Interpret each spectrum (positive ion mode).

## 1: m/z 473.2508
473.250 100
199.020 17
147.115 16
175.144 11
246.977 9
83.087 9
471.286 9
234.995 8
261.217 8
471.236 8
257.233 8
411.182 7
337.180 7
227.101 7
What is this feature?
No annotation. RT 6.6 min.

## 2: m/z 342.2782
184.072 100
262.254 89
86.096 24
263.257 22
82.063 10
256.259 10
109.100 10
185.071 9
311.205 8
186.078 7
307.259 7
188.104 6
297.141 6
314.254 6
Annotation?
Fragments with one fitting formula: 109.100 C8H13+, 86.096 C5H12N+. RT 11.2 min.

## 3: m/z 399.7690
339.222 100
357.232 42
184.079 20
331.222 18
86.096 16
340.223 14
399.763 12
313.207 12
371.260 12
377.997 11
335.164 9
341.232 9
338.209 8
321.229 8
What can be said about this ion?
Fragments with one fitting formula: 86.096 C5H12N+. RT 14.7 min.

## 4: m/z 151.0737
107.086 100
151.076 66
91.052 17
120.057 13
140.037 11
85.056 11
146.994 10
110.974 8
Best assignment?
Neutral losses: C2H4O2 to 91.052. Fragments with one fitting formula: 107.086 C8H11+. RT 4.0 min.

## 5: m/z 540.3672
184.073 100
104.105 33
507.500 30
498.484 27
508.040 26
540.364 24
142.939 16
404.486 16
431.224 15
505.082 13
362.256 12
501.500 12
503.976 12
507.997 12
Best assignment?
The ion is C26H55NO8P+. This scan alone may not settle the call. Much of the strong signal is not assigned to this ion. RT 6.0 min.

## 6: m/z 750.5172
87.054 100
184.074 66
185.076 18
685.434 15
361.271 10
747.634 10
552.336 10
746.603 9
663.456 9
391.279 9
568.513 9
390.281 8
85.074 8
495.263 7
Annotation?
Tentative composition C41H78KNO6P+. Another ion of the same compound would help confirm this. Much of the strong signal is not assigned to this ion. RT 14.4 min.

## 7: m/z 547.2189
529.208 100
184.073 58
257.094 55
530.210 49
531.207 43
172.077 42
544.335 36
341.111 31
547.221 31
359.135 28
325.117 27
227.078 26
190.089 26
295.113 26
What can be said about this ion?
Neutral losses: H2O to 529.208. Ranked ion formulas (unconfirmed): C27H33F2N4O4S+ 0.16; C24H36N4NaO7S+ 0.14. RT 6.0 min.

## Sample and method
Organism or sample type: Homo sapiens
MS platform: maXis 4G
Preparation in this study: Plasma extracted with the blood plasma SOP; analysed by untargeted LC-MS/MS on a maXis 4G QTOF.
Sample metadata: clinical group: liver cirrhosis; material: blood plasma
Data set: Nobel twin study blood plasma
